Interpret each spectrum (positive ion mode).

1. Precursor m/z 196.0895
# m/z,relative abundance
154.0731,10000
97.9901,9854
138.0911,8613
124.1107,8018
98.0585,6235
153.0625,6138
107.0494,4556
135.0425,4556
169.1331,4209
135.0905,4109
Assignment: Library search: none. No formula scored well. Retention 3.9 min.

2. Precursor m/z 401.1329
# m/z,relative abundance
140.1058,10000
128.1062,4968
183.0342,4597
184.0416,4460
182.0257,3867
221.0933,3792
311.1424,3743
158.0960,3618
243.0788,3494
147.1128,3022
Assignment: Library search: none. No formula scored well. Retention 3.9 min.

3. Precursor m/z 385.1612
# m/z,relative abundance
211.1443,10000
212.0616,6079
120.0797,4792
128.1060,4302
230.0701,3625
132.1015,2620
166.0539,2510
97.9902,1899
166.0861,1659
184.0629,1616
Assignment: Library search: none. No formula scored well. Retention 4.0 min.

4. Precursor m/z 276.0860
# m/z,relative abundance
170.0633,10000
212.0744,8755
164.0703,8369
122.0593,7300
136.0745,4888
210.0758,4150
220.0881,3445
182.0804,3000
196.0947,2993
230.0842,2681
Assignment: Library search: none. Formula candidates: C11H18NO5S+ 0.14. Retention 4.1 min.

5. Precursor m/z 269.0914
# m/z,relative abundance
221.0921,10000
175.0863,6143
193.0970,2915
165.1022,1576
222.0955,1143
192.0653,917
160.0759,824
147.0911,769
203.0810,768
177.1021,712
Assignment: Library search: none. Formula candidates: C15H13N2O3+ 0.29; C12H17N2O3S+ 0.14. Retention 4.1 min.

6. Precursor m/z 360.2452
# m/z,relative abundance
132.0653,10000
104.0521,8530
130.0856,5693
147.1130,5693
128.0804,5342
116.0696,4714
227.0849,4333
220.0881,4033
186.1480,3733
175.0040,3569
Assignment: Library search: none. No formula scored well. By mass alone: 116.0696 C5H10NO2+. Retention 4.2 min.

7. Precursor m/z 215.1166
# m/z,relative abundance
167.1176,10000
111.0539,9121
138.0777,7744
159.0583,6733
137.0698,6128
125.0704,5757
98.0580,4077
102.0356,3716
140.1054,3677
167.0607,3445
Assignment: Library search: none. Formula candidates: C13H15N2O+ 0.70. Top candidate: [M+H]+ of C13H14N2O. If C13H15N2O+: fragments: 167.0607 C11H7N2+, 137.0698 C7H9N2O+, 125.0704 C6H9N2O+, 111.0539 C5H7N2O+, 98.0580 C5H8NO+. Neutral losses: C6H6 to 137.0698. Retention 4.3 min.

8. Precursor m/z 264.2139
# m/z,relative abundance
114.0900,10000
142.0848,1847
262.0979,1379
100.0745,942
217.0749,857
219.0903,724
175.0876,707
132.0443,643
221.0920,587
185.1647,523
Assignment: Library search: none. Formula candidates: C13H30NO4+ 0.33. Retention 4.3 min.

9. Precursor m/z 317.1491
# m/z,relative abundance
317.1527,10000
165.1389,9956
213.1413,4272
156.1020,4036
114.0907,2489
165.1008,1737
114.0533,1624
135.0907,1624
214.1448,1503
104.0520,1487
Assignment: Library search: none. No formula scored well. By mass alone: 165.1389 C10H17N2+. Retention 4.3 min.

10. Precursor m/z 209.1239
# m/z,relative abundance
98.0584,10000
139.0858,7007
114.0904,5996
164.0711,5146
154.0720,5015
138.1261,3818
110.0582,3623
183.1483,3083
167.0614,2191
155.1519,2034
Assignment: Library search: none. No formula scored well. Retention 4.3 min.

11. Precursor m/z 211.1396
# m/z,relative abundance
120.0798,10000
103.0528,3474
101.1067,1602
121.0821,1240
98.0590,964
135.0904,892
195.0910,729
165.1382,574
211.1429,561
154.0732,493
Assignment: C11H19N2O2+; most likely C11H18N2O2 as [M+H]+. No structure assigned. Retention 4.4 min.
Peak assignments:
98.0590 = C5H8NO+
101.1067 = C5H13N2+
103.0528 = C8H7+
120.0798 = C8H10N+ loss of C3H9NO2
135.0904 = C8H11N2+ loss of C3H8O2
165.1382 = C10H17N2+ loss of CH2O2
211.1429 = C11H19N2O2+ (precursor)

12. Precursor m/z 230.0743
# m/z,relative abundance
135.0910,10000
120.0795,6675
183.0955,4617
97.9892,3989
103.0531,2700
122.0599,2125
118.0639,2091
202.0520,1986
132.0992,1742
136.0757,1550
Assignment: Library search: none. No formula scored well. Neutral losses: H3PO4 to 132.0992. Retention 4.6 min.

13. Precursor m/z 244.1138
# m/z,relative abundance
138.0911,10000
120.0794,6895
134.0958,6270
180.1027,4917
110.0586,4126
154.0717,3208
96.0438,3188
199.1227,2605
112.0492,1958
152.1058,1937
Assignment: C11H18NO5+; most likely C11H17NO5 as [M+H]+. No structure assigned. This scan alone may not settle the call. Retention 4.6 min.
Peak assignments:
96.0438 = C5H6NO+
110.0586 = C6H8NO+
120.0794 = C8H10N+
134.0958 = C9H12N+
138.0911 = C8H12NO+
152.1058 = C9H14NO+ loss of C2H4O4
154.0717 = C4H12NO5+ loss of C7H6
180.1027 = C10H14NO2+ loss of CH2O2 + H2O

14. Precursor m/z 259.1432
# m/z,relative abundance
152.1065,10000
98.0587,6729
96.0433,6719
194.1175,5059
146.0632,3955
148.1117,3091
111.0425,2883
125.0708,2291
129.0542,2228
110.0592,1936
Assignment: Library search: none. Formula candidates: C15H19N2O2+ 0.62. Top candidate: [M+H]+ of C15H18N2O2. If C15H19N2O2+: fragment formulas: 194.1175 C11H16NO2+, 152.1065 C9H14NO+, 148.1117 C10H14N+, 125.0708 C6H9N2O+, 111.0425 C6H7O2+, 110.0592 C6H8NO+, 98.0587 C5H8NO+, 96.0433 C5H6NO+. Retention 4.8 min.

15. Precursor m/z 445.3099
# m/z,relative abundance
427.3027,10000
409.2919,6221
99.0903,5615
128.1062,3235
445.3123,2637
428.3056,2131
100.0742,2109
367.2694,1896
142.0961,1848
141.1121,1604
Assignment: Ion formula probably C20H41N6O5+. Another ion of the same compound would help confirm this. Retention 4.8 min.
Peak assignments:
99.0903 = C5H11N2+
100.0742 = C5H10NO+
128.1062 = C7H14NO+
141.1121 = C6H13N4+
142.0961 = C6H12N3O+
367.2694 = C19H35N4O3+ loss of CH6N2O2
409.2919 = C20H37N6O3+ loss of 2 H2O
427.3027 = C20H39N6O4+ loss of H2O
445.3123 = C20H41N6O5+ (precursor)

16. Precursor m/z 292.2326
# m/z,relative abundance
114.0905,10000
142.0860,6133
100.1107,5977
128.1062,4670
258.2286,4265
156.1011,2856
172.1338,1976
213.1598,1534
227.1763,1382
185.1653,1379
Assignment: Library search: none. No formula scored well. By mass alone: 100.1107 C6H14N+. Retention 5.0 min.

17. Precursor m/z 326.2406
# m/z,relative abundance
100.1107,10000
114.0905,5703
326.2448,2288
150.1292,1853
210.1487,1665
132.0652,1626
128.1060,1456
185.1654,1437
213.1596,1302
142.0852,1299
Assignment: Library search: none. Formula candidates: C17H32N3O3+ 0.24. By mass alone: 100.1107 C6H14N+. Retention 5.2 min.

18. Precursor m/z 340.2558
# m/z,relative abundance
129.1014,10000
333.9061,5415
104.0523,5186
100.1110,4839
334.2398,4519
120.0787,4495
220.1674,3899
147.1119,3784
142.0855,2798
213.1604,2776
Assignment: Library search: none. No formula scored well. By mass alone: 100.1110 C6H14N+. Retention 6.1 min.

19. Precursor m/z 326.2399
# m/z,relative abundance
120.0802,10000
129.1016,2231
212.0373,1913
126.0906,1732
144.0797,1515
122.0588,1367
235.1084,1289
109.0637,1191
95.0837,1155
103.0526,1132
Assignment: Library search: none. Formula candidates: C17H32N3O3+ 0.10. Retention 6.1 min.

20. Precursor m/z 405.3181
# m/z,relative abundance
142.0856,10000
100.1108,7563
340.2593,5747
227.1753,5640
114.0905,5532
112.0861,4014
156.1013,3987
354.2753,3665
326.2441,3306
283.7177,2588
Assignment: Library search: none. Formula candidates: C23H41N4O2+ 0.08. By mass alone: 100.1108 C6H14N+. Retention 6.4 min.

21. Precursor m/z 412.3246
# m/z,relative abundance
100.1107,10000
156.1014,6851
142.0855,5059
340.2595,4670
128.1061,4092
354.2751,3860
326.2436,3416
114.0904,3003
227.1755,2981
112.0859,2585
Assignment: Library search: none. No formula scored well. By mass alone: 100.1107 C6H14N+. Retention 6.4 min.

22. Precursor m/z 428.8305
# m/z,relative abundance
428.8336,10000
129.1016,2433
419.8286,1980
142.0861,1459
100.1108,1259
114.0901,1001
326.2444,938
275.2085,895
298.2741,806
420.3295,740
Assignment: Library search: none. No formula scored well. By mass alone: 100.1108 C6H14N+. Retention 6.4 min.

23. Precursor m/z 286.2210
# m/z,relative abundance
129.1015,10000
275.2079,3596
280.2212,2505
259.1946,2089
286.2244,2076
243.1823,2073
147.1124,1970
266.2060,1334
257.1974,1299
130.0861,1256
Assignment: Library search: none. No formula scored well. Retention 6.7 min.

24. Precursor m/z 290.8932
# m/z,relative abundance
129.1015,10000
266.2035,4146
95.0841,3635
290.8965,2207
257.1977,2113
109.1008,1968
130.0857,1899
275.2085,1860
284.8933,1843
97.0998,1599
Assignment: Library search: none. No formula scored well. Retention 6.7 min.

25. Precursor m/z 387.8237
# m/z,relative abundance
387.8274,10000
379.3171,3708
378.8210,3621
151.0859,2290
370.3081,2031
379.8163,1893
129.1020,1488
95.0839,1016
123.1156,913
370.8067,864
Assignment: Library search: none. No formula scored well. Retention 7.2 min.

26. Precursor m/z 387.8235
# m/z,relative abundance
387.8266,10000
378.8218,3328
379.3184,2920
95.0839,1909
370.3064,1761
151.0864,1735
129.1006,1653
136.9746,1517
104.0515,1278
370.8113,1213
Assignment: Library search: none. No formula scored well. Retention 7.3 min.

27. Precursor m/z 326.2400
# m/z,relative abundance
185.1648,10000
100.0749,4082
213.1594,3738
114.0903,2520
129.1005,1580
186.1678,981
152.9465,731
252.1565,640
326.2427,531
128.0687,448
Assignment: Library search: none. Formula candidates: C17H32N3O3+ 0.19. Retention 7.3 min.

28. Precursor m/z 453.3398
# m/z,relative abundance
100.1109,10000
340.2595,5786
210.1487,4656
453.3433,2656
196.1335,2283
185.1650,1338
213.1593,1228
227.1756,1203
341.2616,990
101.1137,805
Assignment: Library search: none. Formula candidates: C24H45N4O4+ 0.09. By mass alone: 100.1109 C6H14N+. Retention 7.6 min.

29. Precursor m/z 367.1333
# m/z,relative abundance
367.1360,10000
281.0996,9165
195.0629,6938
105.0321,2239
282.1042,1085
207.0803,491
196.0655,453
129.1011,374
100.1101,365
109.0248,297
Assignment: Ion formula probably C16H24NaO8+. Retention 7.6 min.
Peak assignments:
207.0803 = C15H11O+
367.1360 = C16H24NaO8+ (precursor)

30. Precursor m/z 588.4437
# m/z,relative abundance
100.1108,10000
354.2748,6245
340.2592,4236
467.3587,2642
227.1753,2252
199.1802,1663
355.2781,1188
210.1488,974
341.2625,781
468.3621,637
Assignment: [M+H]+ of C33H57N5O4; a weak lead is CNC(C(=O)N(C)C(CC(C)C)C(=O)N(C)C(C(=O)N(C)C(C(=O)NCCc1ccccc1)C(C)C)C(C)C)C(C)C or something close to it. Retention 7.9 min.
Peak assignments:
100.1108 = C6H14N+
199.1802 = C11H23N2O+
210.1488 = C12H20NO2+
227.1753 = C12H23N2O2+

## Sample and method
Organism or sample type: Photorhabdus or Xenorhabdus
MS platform: impact
Preparation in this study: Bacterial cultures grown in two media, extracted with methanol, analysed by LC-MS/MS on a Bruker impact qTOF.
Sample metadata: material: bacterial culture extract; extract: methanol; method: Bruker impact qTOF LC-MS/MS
Data set: PhotoXeno Thai screen
